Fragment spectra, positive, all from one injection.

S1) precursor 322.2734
62.0604 : 100 C2H8NO+
263.1614 : 19
95.0855 : 16 C7H11+
81.0700 : 14 C6H9+
322.2734 : 11 C20H36NO2+ (precursor)
93.0699 : 9 C7H9+
107.0855 : 9 C8H11+
121.1011 : 8
67.0545 : 8 C5H7+
109.1012 : 7 C8H13+
Call: Tentatively the lipid NAE 18:3 (C20H35NO2, [M+H]+). Retention time: 5.5 min.

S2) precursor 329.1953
149.1325 : 100 C11H17+ loss of C6H12O6
107.0855 : 71 C8H11+
93.0699 : 48 C7H9+
79.0544 : 28 C6H7+
121.1011 : 23
81.0700 : 12 C6H9+
69.0702 : 8 C5H9+
55.0547 : 7 C4H7+
83.0856 : 6 C6H11+
150.1358 : 5
Call: C17H29O6+; most likely C17H28O6 as [M+H]+. No structure assigned. Likely class: Carboxylic acids and derivatives. Retention time: 5.5 min.

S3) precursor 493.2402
493.2411 : 100 C24H38NaO9+ (precursor)
433.2195 : 67 C22H34NaO7+ loss of C2H4O2
373.1987 : 35
313.1765 : 22 C18H26NaO3+ loss of C6H12O6
175.1481 : 20 C13H19+
147.1168 : 18 C11H15+
119.0855 : 18 C9H11+
95.0844 : 14
133.1011 : 14
81.0690 : 14 C6H9+
Call: C24H38NaO9+; most likely C24H38O9 as [M+Na]+. No structure assigned. Retention time: 5.5 min.

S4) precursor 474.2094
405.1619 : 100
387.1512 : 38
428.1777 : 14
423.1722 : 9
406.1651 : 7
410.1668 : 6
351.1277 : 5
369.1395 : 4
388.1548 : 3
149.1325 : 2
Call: Ion formula probably C20H37KNO9+. Another ion of the same compound would help confirm this. Much of the strong signal is not assigned to this ion. Retention time: 5.5 min.

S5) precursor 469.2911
469.2923 : 100 C27H42NaO5+ (precursor)
81.0700 : 18 C6H9+
95.0854 : 14 C7H11+
107.0856 : 12 C8H11+
93.0699 : 11 C7H9+
133.1012 : 10
109.1012 : 10 C8H13+
408.2070 : 10
348.1869 : 9
105.0698 : 9 C8H9+
Call: Ion formula probably C27H42NaO5+. Another ion of the same compound would help confirm this. Retention time: 5.6 min.

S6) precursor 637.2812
199.1481 : 100 C15H19+
259.1691 : 29 C17H23O2+
200.1515 : 26
143.0856 : 26 C11H11+
129.0699 : 22 C10H9+
157.1012 : 21 C12H13+
95.0855 : 19 C7H11+
171.1169 : 18 C13H15+
91.0542 : 16 C7H7+
105.0698 : 16 C8H9+
Call: Ion formula probably C30H46NaO13+. Retention time: 5.6 min.

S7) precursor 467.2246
467.2250 : 100 C22H36NaO9+ (precursor)
407.2039 : 59 C20H32NaO7+ loss of C2H4O2
347.1830 : 41 C18H28NaO5+ loss of C4H8O4
205.1588 : 27 C14H21O+
147.1169 : 22 C11H15+
287.1616 : 19 C16H24NaO3+ loss of C6H12O6
107.0855 : 14 C8H11+
145.1012 : 13 C11H13+
187.1480 : 12 C14H19+
131.0855 : 12 C10H11+
Call: C22H36NaO9+; most likely C22H36O9 as [M+Na]+. No structure assigned. Retention time: 5.6 min.

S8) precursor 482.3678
57.0339 : 100 C3H5O+
157.1224 : 44 C9H17O2+
81.0700 : 32 C6H9+
59.0496 : 31 C3H7O+
149.0961 : 30 C10H13O+
99.0805 : 28 C6H11O+
109.1012 : 24 C8H13+
95.0855 : 22 C7H11+
299.1384 : 17
423.2350 : 17
Call: C24H52NO8+; most likely C24H48O8 as [M+NH4]+. No structure assigned. Retention time: 5.6 min.
Ranked candidates for C24H48O8 [M+NH4]+: C=CCOCC(C)OCC(C)OCC(C)OCC(C)OCC(C)OCC(C)OCC(C)O (in silico) (0.10) | 1,5,9,13,17,21,25,29-octaoxacyclodotriacontane, C1COCCCOCCCOCCCOCCCOCCCOCCCOCCCOC1 (0.08) | something else (0.82)

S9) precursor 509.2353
509.2350 : 100 C24H38NaO10+ (precursor)
449.2134 : 41 C22H34NaO8+ loss of C2H4O2
389.1930 : 33 C20H30NaO6+ loss of C4H8O4
329.1719 : 24 C18H26NaO4+ loss of C6H12O6
95.0855 : 23 C7H11+
81.0700 : 22 C6H9+
93.0699 : 15 C7H9+
133.1011 : 15
119.0856 : 14 C9H11+
107.0856 : 14 C8H11+
Call: C24H38NaO10+; most likely C24H38O10 as [M+Na]+. No structure assigned. Retention time: 5.6 min.

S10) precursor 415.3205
119.0855 : 100 C9H11+
89.0597 : 22
87.0441 : 15 C4H7O2+
175.1482 : 14 C13H19+
133.0859 : 10
81.0700 : 9 C6H9+
95.0856 : 9 C7H11+
133.1012 : 9
109.1013 : 7 C8H13+
107.0856 : 7 C8H11+
Call: C27H43O3+; most likely C27H42O3 as [M+H]+. No structure assigned. Retention time: 5.6 min.
Ranked candidates for C27H42O3 [M+H]+: diosgenin, CC1CCC2(OC1)OC1CC3C4CC=C5CC(O)CCC5(C)C4CCC3(C)C1C2C (0.18) | Pseudodiosgenin, CC1=C(CCC(C)CO)OC2CC3C4CC=C5CC(O)CCC5(C)C4CCC3(C)C12 (0.05) | something else (0.77)

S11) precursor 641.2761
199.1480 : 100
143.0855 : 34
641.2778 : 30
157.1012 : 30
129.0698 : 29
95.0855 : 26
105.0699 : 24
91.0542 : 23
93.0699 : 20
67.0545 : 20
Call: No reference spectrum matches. Formula candidates: C26H45N2O16+ (100% of fragment height); C31H45O14+ (100% of fragment height). Low-mass fragments fit 157.1012 C12H13+, 143.0855 C11H11+, 129.0698 C10H9+, 105.0699 C8H9+, 95.0855 C7H11+, 93.0699 C7H9+, 91.0542 C7H7+, 67.0545 C5H7+. Retention time: 5.6 min.

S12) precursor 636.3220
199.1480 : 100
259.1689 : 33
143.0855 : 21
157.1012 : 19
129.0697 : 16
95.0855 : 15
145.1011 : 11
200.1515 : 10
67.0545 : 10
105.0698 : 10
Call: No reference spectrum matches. No formula scored well. Low-mass fragments fit 157.1012 C12H13+, 145.1011 C11H13+, 143.0855 C11H11+, 129.0697 C10H9+, 105.0698 C8H9+, 95.0855 C7H11+, 67.0545 C5H7+. Retention time: 5.6 min.

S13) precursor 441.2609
155.0104 : 100 C3H8O5P+
98.9841 : 39 H4O4P+
165.0910 : 16 C10H13O2+
173.0210 : 13 C3H10O6P+
229.0472 : 12 C6H14O7P+
95.0855 : 10 C7H11+
81.0700 : 9 C6H9+
69.0702 : 9 C5H9+
83.0856 : 8 C6H11+
109.1011 : 8 C8H13+
Call: Tentatively the lipid LPG O-14:1 (C20H41O8P, [M+H]+). Retention time: 5.6 min.

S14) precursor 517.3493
517.3464 : 100 C29H50NaO6+ (precursor)
487.3753 : 25
89.0597 : 10
449.2568 : 10
81.0700 : 9 C6H9+
95.0856 : 7 C7H11+
261.1463 : 7 C14H22NaO3+
133.0863 : 6
431.2470 : 6
407.1592 : 6
Call: C29H50NaO6+; most likely C29H50O6 as [M+Na]+. No structure assigned. Likely class: Steroids and steroid derivatives. Another ion of the same compound would help confirm this. Retention time: 5.6 min.

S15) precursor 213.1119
73.0650 : 100 C4H9O+ loss of C7H8O3
141.0546 : 97 C7H9O3+ loss of C4H8O
213.1120 : 91 C11H17O4+ (precursor)
139.0389 : 63 C7H7O3+ loss of C4H10O
109.0284 : 25 C6H5O2+ loss of C5H12O2
97.0648 : 23 C6H9O+ loss of C5H8O3
81.0700 : 21 C6H9+ loss of C5H8O4
93.0699 : 20 C7H9+ loss of C4H8O4
67.0545 : 18 C5H7+ loss of C6H10O4
124.0520 : 16 C7H8O2+•
Call: C11H17O4+; most likely C11H16O4 as [M+H]+. No structure assigned. Retention time: 5.6 min.

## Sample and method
Organism: Homo sapiens
MS platform: Q Exactive
Study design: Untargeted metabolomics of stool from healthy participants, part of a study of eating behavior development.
Clinical group: healthy
Extract: ethanol-water (9:1)
Material: stool
Method: C18 RP-UHPLC, Q Exactive, positive mode
Dataset: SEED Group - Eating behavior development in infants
